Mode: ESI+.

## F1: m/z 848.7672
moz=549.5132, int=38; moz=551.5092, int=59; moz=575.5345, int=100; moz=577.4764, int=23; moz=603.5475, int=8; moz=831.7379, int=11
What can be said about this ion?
Ion formula C53H102NO6+; adduct and structure open. This scan alone may not settle the call. tR 1661 s.

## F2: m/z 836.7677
moz=535.5705, int=3; moz=537.5106, int=79; moz=549.5108, int=15; moz=551.5192, int=24; moz=563.5250, int=100; moz=565.5115, int=8;
moz=577.5187, int=50, label=C37H69O4+; moz=591.5220, int=8; moz=819.7508, int=11
What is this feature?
Tentative composition C52H102NO6+. (p = 0.70). tR 1670 s.

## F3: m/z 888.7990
moz=575.5822, int=5; moz=589.5780, int=100; moz=590.3376, int=2; moz=591.5601, int=31; moz=601.5947, int=37; moz=603.5549, int=46, label=C36H75O6+;
moz=615.5749, int=7; moz=617.6879, int=2; moz=853.8504, int=4; moz=871.8662, int=36
Identity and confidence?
Tentative composition C56H106NO6+. (p = 0.68). tR 1669 s.

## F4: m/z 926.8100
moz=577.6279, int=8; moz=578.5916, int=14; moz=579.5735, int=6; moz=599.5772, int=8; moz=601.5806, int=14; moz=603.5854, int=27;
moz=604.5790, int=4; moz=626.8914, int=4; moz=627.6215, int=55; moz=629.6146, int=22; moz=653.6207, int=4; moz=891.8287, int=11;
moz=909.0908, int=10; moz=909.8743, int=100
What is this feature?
Tentative composition C59H106NO6+. What was isolated is the M+2 isotope of that ion. tR 1664 s.

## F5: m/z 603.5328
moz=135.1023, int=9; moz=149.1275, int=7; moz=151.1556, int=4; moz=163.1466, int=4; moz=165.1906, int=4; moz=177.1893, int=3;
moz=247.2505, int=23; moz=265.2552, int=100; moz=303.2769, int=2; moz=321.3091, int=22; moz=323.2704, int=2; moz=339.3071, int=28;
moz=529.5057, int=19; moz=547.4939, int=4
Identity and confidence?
Tentative composition C39H71O4+. tR 1681 s.

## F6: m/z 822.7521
moz=521.5272, int=4, label=C35H69O2+; moz=523.5023, int=68; moz=549.5133, int=100; moz=550.1683, int=2; moz=551.5208, int=41; moz=577.5428, int=40;
moz=805.7456, int=10
Identity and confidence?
Tentative composition C51H100NO6+. (p = 0.58). tR 1663 s.

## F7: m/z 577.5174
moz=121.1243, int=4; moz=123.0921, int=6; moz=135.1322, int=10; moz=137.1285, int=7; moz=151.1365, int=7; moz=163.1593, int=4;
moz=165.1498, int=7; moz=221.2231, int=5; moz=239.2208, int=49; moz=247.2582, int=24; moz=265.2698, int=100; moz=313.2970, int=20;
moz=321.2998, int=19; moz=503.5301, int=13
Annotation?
Ion formula C37H69O4+; adduct and structure open. This scan alone may not settle the call. Some main peaks are unassigned, so the spectrum may be mixed. tR 1681 s.

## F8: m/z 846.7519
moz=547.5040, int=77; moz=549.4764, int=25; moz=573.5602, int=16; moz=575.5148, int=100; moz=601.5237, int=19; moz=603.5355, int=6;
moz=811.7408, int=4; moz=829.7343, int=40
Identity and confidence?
Tentative composition C53H100NO6+. tR 1626 s.

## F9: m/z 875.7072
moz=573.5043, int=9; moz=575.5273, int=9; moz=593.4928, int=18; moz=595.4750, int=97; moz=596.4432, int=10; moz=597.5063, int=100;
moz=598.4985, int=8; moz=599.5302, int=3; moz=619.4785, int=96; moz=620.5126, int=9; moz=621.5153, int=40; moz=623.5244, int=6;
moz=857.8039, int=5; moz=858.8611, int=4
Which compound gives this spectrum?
Ion formula C55H96NaO6+; adduct and structure open. This scan alone may not settle the call. tR 1611 s.

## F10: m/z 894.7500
moz=311.2673, int=6; moz=313.3526, int=4; moz=547.5263, int=6; moz=549.4864, int=100, label=C35H65O4+; moz=573.5051, int=19; moz=575.5265, int=24, label=C37H69NO3+•;
moz=595.4602, int=5; moz=597.5081, int=5, label=C36H69O6+; moz=599.5196, int=7; moz=621.5218, int=17, label=C42H69O3+; moz=623.5275, int=10, label=C41H69NO3+•; moz=649.5499, int=4;
moz=859.7787, int=4; moz=877.7890, int=51
What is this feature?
Ion formula C57H100NO6+; adduct and structure open. Class: Glycerolipids. This scan alone may not settle the call. (p = 0.96). tR 1609 s.

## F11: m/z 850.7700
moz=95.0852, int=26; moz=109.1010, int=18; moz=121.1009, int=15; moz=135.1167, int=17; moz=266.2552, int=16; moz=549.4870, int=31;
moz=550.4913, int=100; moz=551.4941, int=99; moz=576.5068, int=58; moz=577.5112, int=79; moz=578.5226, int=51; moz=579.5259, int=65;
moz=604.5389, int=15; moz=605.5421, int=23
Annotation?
Fragments with one fitting formula: 135.1167 C10H15+, 121.1009 C9H13+, 109.1010 C8H13+, 95.0852 C7H11+. tR 1654 s.

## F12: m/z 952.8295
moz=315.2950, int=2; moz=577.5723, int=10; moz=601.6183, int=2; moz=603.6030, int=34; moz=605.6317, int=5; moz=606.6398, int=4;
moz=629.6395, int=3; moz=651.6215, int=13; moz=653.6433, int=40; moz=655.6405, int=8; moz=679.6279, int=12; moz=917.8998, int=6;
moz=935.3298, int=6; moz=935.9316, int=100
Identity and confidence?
Tentative composition C61H110NO6+. tR 1673 s.

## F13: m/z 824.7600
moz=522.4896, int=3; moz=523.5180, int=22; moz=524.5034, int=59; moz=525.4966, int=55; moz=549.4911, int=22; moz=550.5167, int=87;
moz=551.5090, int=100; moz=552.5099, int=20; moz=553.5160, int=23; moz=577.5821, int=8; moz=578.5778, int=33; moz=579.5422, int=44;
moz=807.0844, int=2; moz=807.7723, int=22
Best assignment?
Ion formula C51H100NO6+; adduct and structure open. What was isolated is the M+2 isotope of that ion. tR 1656 s.

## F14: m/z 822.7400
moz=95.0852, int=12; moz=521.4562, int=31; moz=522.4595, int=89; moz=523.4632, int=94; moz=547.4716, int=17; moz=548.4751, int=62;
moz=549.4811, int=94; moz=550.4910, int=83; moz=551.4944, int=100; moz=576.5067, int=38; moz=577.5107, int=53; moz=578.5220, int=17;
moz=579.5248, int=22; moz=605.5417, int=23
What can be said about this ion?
Fragments with one fitting formula: 95.0852 C7H11+. tR 1626 s.

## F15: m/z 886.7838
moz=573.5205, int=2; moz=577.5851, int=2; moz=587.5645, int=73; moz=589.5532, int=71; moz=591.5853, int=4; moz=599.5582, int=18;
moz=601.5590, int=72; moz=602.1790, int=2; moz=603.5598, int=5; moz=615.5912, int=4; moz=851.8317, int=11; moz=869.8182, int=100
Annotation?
Tentative composition C56H104NO6+. tR 1645 s.

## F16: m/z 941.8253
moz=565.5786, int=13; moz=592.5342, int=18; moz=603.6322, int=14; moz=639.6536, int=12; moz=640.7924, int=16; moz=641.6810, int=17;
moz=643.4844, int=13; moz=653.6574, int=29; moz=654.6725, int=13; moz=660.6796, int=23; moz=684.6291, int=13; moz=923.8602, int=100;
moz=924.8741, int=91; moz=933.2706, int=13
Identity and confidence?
Ion formula C59H109N2O6+; adduct and structure open. Another ion of the same compound would help confirm this. tR 1662 s.

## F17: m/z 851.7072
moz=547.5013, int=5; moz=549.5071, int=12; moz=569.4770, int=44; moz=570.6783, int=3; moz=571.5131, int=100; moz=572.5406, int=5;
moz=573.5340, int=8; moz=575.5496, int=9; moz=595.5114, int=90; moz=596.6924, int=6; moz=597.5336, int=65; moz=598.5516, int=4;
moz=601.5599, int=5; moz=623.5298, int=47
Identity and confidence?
Tentative composition C55H95O6+. This scan alone may not settle the call. tR 1630 s.

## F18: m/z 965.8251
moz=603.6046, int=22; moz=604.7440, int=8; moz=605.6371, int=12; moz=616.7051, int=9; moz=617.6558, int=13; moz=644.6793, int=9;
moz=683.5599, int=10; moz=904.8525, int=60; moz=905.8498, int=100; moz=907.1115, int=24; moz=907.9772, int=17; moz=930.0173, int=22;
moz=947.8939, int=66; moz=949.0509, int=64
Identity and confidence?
Tentative composition C61H109N2O6+. Another ion of the same compound would help confirm this. tR 1650 s.

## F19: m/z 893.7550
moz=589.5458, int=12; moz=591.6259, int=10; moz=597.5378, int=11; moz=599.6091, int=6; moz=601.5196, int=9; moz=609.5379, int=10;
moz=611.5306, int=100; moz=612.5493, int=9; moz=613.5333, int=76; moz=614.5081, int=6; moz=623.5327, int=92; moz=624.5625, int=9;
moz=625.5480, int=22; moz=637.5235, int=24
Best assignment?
Tentative composition C56H102NaO6+. This scan alone may not settle the call. tR 1678 s.

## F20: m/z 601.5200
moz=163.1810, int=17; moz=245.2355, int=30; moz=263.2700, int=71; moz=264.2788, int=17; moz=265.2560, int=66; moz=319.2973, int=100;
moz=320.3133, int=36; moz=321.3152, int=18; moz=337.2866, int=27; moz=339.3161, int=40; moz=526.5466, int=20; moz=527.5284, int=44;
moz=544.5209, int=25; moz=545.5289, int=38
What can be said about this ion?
Tentative composition C39H69O4+. This scan alone may not settle the call. tR 1636 s.

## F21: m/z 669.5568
moz=95.0852, int=2; moz=109.1010, int=2; moz=135.1169, int=3; moz=147.1169, int=5, label=C11H15+; moz=149.1325, int=3; moz=161.1324, int=5, label=C12H17+;
moz=175.1481, int=3; moz=301.2137, int=100, label=C18H30NaO2+; moz=369.3516, int=15, label=C27H45+; moz=669.5585, int=80, label=C45H74NaO2+ precursor
What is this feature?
A weak lead: CE 18:3, C45H74O2, [M+Na]+. (p = 0.55). tR 1677 s.

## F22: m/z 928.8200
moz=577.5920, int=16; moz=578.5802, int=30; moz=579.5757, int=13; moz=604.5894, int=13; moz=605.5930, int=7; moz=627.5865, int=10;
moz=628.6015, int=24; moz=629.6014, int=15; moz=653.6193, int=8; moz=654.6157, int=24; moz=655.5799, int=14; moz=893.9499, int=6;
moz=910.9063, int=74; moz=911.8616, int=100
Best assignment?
Ion formula C59H108NO6+; adduct and structure open. What was isolated is the M+2 isotope of that ion. tR 1671 s.

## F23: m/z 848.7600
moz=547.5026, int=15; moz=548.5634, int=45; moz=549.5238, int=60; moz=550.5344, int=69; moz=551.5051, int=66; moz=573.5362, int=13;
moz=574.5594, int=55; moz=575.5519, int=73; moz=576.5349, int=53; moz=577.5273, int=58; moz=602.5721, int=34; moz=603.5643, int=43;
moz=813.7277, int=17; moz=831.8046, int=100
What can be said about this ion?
Ion formula C53H100NO6+; adduct and structure open. What was isolated is the M+2 isotope of that ion. tR 1628 s.

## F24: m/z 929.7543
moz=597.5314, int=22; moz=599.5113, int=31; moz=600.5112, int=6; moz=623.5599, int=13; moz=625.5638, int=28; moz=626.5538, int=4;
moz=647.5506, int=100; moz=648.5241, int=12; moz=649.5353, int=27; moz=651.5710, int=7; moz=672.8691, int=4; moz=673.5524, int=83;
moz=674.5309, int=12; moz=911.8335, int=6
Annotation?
Ion formula C59H102NaO6+; adduct and structure open. This scan alone may not settle the call. tR 1648 s.

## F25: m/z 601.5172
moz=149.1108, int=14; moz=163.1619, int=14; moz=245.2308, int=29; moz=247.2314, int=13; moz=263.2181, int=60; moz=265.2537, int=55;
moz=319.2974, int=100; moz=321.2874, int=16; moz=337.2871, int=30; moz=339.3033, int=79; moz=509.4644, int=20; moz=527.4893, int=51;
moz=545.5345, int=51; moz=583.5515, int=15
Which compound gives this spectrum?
Tentative composition C39H69O4+. tR 1667 s.

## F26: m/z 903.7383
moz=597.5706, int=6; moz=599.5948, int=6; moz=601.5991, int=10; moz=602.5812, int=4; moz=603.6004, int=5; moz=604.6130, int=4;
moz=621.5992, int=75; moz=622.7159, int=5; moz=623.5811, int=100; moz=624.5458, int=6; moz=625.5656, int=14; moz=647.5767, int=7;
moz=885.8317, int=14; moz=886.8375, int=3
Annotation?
Ion formula C57H100NaO6+; adduct and structure open. This scan alone may not settle the call. tR 1638 s.

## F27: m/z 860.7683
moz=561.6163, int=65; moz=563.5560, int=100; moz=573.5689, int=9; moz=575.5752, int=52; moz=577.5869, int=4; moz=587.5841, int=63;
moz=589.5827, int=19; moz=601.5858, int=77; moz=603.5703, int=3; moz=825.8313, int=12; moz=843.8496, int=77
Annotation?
Ion formula C54H102NO6+; adduct and structure open. This scan alone may not settle the call. tR 1644 s.

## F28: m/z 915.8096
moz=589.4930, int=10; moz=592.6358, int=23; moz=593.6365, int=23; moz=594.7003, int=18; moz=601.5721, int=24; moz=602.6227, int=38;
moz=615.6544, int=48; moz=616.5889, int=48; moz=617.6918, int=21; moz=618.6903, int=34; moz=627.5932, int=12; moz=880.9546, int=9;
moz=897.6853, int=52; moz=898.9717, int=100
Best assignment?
Tentative composition C57H107N2O6+. Another ion of the same compound would help confirm this. tR 1667 s.

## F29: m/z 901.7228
moz=599.6326, int=7; moz=619.6401, int=7, label=C42H83O2+; moz=621.5918, int=100, label=C42H78NaO+; moz=622.5622, int=7; moz=623.5742, int=8; moz=644.5782, int=3;
moz=883.9140, int=2
What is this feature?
Tentative composition C57H98NaO6+. tR 1607 s.

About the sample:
Acquired on: LTQ Velos ETD
Study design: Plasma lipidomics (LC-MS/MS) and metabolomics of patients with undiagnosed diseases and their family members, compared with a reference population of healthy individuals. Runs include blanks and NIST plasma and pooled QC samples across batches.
Run type: pooled QC
Method: LC-MS/MS lipidomics, positive mode
Title: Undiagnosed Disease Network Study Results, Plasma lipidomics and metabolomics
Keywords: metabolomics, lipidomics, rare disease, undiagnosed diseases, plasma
